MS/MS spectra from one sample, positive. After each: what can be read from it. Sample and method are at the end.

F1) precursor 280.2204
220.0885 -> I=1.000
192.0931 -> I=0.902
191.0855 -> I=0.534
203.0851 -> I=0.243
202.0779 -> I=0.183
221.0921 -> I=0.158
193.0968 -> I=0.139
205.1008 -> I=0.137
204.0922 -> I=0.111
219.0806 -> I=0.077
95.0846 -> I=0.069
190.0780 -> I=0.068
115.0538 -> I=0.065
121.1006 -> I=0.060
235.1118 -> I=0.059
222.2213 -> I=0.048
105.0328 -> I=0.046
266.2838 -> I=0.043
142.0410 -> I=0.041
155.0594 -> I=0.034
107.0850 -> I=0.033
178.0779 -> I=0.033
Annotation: Best ion formula, uncertain: C15H31NNaO2+. Another ion of the same compound would help confirm this. Much of the strong signal is not assigned to this ion. Retention 596 s.

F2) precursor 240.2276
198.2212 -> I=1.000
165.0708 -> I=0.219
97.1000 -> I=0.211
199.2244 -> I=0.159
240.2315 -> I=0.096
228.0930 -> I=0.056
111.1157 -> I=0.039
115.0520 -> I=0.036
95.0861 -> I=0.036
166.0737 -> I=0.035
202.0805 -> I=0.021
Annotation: Likely formula C15H29NO ([M+H]+, ion C15H30NO+). Estimated probability 0.71. Retention 595 s.
Peak formulas, by exact mass: 97.1000 = C7H13+; 198.2212 = C13H28N+ loss of C2H2O; 240.2315 = C15H30NO+ (precursor)

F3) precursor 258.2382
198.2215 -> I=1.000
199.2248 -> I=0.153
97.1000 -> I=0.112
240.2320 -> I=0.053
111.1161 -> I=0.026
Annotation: Best ion formula, uncertain: C15H32NO2+. Another ion of the same compound would help confirm this. Estimated probability 0.74. Retention 596 s.
Peak formulas, by exact mass: 97.1000 = C7H13+; 198.2215 = C13H28N+ loss of C2H4O2; 240.2320 = C15H30NO+ loss of H2O

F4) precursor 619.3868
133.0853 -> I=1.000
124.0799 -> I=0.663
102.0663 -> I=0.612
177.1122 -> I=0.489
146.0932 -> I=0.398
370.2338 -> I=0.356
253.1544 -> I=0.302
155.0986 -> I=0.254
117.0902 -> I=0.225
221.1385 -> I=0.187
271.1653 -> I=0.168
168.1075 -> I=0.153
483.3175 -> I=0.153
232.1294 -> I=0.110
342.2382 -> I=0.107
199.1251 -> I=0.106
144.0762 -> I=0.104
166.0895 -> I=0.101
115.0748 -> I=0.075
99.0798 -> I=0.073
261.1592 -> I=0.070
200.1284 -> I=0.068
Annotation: Best ion formula, uncertain: C28H59O14+. Estimated probability 0.56. Retention 611 s.
Peak formulas, by exact mass: 99.0798 = C6H11O+; 115.0748 = C6H11O2+; 117.0902 = C6H13O2+; 133.0853 = C6H13O3+; 177.1122 = C8H17O4+; 221.1385 = C10H21O5+; 253.1544 = C18H21O+; 261.1592 = C20H21+; 271.1653 = C18H23O2+; 483.3175 = C23H47O10+

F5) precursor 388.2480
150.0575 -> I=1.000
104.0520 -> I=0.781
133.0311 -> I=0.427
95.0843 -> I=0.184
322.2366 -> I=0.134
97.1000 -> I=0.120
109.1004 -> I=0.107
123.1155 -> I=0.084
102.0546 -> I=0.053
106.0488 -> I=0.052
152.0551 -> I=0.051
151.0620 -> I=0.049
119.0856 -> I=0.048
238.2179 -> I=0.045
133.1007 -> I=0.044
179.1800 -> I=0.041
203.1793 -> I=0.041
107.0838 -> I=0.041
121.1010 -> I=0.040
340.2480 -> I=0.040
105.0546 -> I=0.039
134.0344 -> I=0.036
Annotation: Best ion formula, uncertain: C17H34N5O5+. This spectrum alone may not be enough to confirm it. Much of the strong signal is not assigned to this ion. Retention 616 s.

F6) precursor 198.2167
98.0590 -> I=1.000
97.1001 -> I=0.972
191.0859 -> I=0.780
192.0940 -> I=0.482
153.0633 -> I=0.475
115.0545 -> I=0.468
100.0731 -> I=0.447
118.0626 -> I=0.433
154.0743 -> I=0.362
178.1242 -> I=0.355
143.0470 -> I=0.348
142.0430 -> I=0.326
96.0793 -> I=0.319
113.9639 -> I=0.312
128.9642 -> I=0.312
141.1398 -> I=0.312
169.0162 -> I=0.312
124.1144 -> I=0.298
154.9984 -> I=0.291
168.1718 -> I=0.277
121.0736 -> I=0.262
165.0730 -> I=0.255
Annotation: Low-mass fragments fit 168.1718 C11H22N+. Retention 592 s.

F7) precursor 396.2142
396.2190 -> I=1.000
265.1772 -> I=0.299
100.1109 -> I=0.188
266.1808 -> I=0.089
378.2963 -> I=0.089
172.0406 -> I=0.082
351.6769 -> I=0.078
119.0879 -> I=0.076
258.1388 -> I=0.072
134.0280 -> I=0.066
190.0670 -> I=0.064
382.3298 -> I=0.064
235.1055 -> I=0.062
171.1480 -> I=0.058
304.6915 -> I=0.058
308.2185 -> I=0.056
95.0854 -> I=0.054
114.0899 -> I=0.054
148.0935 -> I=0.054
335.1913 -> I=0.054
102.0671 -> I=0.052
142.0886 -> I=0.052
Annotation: Low-mass fragments fit 100.1109 C6H14N+, 95.0854 C7H11+. Retention 603 s.

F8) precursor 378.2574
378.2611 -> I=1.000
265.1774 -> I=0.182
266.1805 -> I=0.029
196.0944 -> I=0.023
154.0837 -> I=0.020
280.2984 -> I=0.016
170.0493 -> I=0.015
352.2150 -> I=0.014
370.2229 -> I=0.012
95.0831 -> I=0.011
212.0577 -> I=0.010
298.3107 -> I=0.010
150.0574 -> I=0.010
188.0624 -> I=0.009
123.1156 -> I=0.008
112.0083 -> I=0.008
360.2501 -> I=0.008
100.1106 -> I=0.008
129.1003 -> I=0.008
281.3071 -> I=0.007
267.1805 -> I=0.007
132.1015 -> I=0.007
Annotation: Likely formula C20H37NO4 ([M+Na]+, ion C20H37NNaO4+). Another ion of the same compound would help confirm this. Estimated probability 0.72. Retention 617 s.
Peak formulas, by exact mass: 100.1106 = C6H14N+; 360.2501 = C20H35NNaO3+ loss of H2O; 378.2611 = C20H37NNaO4+ (precursor)

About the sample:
Organism or sample type: Photorhabdus or Xenorhabdus
MS platform: impact
Preparation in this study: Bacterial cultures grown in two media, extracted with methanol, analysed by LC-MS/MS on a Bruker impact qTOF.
Material: bacterial culture extract
Method: Bruker impact qTOF LC-MS/MS
Extract: methanol
Dataset: PhotoXeno Thai screen
Keywords: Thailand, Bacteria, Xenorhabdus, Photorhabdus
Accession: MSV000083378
